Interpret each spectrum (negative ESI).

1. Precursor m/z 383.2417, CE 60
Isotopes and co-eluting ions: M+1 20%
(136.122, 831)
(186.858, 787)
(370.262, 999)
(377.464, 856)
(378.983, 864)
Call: Best ion formula, uncertain: C19H36NaO6-. This ion alone may not settle the call. Some main peaks are unassigned, so the spectrum may be mixed. Eluted at 345 s.

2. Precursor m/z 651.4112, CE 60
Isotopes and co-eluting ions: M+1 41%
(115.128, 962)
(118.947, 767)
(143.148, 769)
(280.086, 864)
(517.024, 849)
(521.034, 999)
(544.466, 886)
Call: Best ion formula, uncertain: C36H59O10-. Some main peaks are unassigned, so the spectrum may be mixed. Eluted at 299 s.

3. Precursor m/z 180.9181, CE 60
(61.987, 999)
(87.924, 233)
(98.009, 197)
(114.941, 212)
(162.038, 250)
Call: Reads as inorganic or metal-containing ion. Eluted at 373 s.

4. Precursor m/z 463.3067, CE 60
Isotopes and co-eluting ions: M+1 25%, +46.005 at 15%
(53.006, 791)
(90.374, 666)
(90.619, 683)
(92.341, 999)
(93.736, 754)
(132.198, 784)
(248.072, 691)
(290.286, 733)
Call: Best ion formula, uncertain: C27H43O6-. Some main peaks are unassigned, so the spectrum may be mixed. Eluted at 308 s.

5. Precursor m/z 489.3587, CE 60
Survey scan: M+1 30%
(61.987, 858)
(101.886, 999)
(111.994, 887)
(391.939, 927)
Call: Best ion formula, uncertain: C30H49O5-. Some main peaks are unassigned, so the spectrum may be mixed. Eluted at 338 s.

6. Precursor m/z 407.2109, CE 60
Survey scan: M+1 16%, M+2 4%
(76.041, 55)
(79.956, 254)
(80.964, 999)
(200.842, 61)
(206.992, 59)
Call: Best ion formula, uncertain: C19H35O7S-. Eluted at 329 s.

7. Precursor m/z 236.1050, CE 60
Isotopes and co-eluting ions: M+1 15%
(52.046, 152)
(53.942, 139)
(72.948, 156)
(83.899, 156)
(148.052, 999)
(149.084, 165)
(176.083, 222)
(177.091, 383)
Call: Fragments with one fitting formula: 148.052 C7H6N3O-. No confident formula. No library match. Eluted at 336 s.

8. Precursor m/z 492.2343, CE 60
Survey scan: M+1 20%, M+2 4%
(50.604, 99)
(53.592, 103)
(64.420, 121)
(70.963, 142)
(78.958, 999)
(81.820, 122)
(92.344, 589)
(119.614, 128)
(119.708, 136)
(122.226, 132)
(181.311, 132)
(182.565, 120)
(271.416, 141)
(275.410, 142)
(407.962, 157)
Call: Best ion formula, uncertain: C20H40NNaO9P-. This ion alone may not settle the call. Some main peaks are unassigned, so the spectrum may be mixed. Eluted at 358 s.

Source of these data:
Species: Rattus norvegicus
Instrument: Thermo Q Exactive Orbitrap
Material: feces
Health: CCl4-induced liver fibrosis
Time: 2 weeks
Treatment: normal saline (CCl4 model control)
Run details: chromatography: Reversed phase; ACQUITY UPLC HSS T3 (100 x 2.1mm, 1.8um); concentration: 0.90%
Data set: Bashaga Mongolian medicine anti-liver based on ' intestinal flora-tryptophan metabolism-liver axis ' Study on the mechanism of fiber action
